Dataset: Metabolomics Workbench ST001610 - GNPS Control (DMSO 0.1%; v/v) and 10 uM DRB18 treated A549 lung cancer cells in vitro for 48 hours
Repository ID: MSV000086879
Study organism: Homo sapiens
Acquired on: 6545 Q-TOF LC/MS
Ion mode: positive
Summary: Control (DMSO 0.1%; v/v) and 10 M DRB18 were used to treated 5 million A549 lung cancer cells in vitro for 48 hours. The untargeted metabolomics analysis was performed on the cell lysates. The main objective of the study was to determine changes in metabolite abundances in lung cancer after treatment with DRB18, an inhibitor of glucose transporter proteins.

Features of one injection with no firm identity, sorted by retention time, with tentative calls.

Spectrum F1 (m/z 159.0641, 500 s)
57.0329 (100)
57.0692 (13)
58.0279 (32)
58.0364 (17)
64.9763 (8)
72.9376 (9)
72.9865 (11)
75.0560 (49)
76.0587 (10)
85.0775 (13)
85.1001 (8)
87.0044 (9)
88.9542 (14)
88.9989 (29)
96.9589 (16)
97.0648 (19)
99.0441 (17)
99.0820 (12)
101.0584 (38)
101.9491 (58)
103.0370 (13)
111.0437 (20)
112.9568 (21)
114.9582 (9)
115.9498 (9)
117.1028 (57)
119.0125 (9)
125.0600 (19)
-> Small ions: 125.0600 C7H9O2+, 99.0441 C5H7O2+, 97.0648 C6H9O+, 57.0692 C4H9+, 57.0329 C3H5O+.

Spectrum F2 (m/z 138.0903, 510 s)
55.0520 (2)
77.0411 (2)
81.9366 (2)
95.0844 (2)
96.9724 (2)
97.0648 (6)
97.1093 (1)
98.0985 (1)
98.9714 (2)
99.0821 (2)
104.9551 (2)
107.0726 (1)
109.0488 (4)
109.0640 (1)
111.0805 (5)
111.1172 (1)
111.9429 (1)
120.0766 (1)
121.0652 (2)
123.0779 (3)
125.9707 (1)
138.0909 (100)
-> Neutral losses: HNCO to 95.0844. Small ions: 121.0652 C8H9O+, 111.0805 C7H11O+.

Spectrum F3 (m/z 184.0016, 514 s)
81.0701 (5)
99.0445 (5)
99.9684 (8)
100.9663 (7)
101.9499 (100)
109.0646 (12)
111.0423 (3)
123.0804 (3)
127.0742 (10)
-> Reads as inorganic or metal-containing ion.

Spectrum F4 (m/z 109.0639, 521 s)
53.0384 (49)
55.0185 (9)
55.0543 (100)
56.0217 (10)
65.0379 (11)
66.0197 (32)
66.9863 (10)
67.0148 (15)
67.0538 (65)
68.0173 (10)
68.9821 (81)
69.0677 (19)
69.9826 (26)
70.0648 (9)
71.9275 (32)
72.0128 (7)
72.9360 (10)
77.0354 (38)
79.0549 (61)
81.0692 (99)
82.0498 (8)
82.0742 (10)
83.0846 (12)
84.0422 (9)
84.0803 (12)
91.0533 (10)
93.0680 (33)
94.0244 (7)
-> Neutral losses: H2O to 91.0533, CO to 81.0692, C2H2O to 67.0538. Small ions: 91.0533 C7H7+, 81.0692 C6H9+, 79.0549 C6H7+, 67.0538 C5H7+, 65.0379 C5H5+, 55.0543 C4H7+, 55.0185 C3H3O+, 53.0384 C4H5+.

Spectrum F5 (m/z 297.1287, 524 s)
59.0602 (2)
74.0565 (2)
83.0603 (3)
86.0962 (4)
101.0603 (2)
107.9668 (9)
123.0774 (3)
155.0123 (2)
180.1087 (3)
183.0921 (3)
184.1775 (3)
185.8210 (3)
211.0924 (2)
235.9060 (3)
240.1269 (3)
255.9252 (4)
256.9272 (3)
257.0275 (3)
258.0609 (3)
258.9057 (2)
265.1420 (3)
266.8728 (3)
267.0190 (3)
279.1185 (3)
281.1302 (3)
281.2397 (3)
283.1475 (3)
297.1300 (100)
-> Small ions: 101.0603 C5H9O2+, 86.0962 C5H12N+, 83.0603 C4H7N2+, 59.0602 C2H7N2+.

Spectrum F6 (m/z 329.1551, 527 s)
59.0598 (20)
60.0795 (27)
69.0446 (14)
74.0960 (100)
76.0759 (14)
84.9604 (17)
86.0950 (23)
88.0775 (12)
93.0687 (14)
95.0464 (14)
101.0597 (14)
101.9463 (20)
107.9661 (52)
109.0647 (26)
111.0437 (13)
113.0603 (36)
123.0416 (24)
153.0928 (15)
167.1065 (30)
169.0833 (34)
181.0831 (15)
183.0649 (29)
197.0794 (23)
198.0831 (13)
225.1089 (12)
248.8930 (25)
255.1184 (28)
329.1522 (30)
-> Small ions: 113.0603 C6H9O2+, 101.0597 C5H9O2+, 76.0759 C3H10NO+, 74.0960 C4H12N+, 69.0446 C3H5N2+, 59.0598 C2H7N2+.

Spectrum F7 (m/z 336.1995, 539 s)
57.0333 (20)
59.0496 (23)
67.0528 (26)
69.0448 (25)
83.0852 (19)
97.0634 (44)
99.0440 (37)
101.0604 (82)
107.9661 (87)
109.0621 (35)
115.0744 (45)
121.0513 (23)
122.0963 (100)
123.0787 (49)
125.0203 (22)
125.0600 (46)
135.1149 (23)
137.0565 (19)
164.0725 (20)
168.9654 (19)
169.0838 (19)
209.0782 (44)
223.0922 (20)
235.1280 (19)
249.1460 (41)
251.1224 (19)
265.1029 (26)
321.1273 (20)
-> Candidate ion formulas, none certain: C19H30NO2S+, score 0.15. Small ions: 125.0600 C7H9O2+, 122.0963 C8H12N+, 101.0604 C5H9O2+, 83.0852 C6H11+, 69.0448 C3H5N2+, 59.0496 C3H7O+, 57.0333 C3H5O+.

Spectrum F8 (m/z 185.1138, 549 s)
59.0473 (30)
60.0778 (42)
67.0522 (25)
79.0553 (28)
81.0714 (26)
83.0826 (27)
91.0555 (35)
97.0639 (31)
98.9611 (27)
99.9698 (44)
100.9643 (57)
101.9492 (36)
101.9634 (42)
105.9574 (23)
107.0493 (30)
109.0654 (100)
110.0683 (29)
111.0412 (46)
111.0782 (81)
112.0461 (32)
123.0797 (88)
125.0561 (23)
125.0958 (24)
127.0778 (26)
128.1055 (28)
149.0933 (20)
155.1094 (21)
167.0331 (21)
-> Unassigned.

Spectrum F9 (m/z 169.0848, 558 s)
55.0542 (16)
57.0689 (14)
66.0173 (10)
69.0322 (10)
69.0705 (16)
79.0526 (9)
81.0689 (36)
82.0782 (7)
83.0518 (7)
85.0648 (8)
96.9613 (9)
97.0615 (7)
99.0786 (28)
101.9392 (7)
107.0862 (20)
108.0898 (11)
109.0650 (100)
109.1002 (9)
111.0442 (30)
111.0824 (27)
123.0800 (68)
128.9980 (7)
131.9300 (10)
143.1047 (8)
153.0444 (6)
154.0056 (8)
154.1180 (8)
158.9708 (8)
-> Small ions: 111.0442 C6H7O2+, 109.1002 C8H13+, 109.0650 C7H9O+, 107.0862 C8H11+, 85.0648 C5H9O+, 81.0689 C6H9+, 69.0705 C5H9+, 57.0689 C4H9+, 55.0542 C4H7+.

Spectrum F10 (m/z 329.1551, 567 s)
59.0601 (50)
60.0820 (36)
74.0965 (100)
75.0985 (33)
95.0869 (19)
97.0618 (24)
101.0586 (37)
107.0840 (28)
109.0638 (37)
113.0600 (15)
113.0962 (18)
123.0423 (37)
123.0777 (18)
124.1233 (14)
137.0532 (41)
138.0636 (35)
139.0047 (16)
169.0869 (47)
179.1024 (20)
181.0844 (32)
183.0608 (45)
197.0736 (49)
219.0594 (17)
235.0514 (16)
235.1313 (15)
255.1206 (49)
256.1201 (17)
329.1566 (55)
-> Small ions: 113.0962 C7H13O+, 113.0600 C6H9O2+, 74.0965 C4H12N+, 59.0601 C2H7N2+.

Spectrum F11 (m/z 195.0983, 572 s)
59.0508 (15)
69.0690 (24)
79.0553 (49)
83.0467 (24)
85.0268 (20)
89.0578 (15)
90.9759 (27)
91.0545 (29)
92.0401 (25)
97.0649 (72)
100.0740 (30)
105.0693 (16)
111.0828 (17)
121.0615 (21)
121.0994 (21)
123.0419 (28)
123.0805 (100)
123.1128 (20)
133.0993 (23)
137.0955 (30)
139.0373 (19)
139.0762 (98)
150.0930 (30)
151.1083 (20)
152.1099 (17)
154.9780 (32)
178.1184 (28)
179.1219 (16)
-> Neutral losses: CO2 to 151.1083. Small ions: 97.0649 C6H9O+, 69.0690 C5H9+.

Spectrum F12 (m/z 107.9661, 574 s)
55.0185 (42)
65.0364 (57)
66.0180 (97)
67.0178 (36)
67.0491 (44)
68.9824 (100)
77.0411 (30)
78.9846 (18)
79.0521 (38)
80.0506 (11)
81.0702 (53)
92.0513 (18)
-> No confident match or formula.

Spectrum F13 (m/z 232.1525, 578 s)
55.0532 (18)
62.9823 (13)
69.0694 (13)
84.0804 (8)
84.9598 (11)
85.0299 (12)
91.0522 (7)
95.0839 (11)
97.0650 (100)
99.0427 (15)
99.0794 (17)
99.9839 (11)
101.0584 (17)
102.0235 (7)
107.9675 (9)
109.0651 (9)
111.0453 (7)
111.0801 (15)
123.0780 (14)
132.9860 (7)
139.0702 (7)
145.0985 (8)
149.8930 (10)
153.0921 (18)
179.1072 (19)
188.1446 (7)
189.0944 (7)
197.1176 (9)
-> Small ions: 84.0804 C5H10N+, 69.0694 C5H9+, 55.0532 C4H7+.

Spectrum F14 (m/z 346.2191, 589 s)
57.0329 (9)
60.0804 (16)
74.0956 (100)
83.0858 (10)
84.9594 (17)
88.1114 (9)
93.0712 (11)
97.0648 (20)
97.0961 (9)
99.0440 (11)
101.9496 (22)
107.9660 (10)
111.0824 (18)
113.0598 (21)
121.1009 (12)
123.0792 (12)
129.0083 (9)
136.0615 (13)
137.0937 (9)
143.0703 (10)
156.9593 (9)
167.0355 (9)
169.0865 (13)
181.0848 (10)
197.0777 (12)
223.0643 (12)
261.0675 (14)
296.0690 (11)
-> Small ions: 143.0703 C7H11O3+, 121.1009 C9H13+, 113.0598 C6H9O2+, 97.0648 C6H9O+, 88.1114 C5H14N+, 83.0858 C6H11+, 74.0956 C4H12N+, 60.0804 C3H10N+, 57.0329 C3H5O+.

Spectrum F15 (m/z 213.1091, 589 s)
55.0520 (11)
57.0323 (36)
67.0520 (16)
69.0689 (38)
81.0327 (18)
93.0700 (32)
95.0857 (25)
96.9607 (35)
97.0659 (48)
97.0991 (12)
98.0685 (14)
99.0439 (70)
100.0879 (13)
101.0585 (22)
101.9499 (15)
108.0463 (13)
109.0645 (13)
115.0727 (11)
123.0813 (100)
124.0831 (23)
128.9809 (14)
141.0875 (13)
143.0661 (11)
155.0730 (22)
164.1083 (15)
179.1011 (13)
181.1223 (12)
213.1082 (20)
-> Small ions: 69.0689 C5H9+.

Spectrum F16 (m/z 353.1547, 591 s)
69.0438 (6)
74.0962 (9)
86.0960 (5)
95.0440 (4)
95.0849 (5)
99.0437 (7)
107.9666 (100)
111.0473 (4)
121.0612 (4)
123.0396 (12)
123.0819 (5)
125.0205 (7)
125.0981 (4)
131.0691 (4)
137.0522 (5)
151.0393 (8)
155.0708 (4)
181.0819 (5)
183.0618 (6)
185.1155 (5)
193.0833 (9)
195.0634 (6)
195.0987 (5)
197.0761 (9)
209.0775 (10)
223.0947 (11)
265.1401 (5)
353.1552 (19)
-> Small ions: 95.0849 C7H11+, 86.0960 C5H12N+, 74.0962 C4H12N+, 69.0438 C3H5N2+.

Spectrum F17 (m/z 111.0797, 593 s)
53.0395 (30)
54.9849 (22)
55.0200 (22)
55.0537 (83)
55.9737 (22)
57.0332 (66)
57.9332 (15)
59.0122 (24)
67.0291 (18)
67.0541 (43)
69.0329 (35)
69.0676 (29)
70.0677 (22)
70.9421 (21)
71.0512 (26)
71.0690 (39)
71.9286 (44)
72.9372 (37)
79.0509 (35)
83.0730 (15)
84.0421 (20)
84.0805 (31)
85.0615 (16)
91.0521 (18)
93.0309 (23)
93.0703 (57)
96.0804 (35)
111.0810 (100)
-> Neutral losses: C2H2O to 69.0676, C3H6 to 69.0329. Small ions: 93.0703 C7H9+, 67.0541 C5H7+, 67.0291 C3H3N2+, 57.0332 C3H5O+, 55.0537 C4H7+.

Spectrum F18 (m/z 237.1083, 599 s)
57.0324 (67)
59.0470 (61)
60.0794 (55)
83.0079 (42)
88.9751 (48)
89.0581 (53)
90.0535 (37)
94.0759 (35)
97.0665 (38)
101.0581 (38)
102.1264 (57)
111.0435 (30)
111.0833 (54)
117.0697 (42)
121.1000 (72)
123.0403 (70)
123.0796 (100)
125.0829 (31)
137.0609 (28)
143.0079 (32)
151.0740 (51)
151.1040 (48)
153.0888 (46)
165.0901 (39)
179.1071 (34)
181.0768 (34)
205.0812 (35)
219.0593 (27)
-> Neutral losses: CH4O to 205.0812. Small ions: 102.1264 C6H16N+, 57.0324 C3H5O+.

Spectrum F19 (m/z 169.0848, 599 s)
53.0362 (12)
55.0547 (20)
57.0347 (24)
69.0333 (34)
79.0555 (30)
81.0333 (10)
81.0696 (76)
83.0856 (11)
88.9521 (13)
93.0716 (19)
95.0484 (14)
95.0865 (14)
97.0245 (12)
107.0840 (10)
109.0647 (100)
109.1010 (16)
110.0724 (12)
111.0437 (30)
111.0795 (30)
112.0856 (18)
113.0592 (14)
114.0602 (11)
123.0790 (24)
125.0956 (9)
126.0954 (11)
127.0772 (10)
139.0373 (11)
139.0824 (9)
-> Neutral losses: CH2O2 to 123.0790. Small ions: 109.1010 C8H13+, 83.0856 C6H11+, 81.0696 C6H9+, 55.0547 C4H7+.
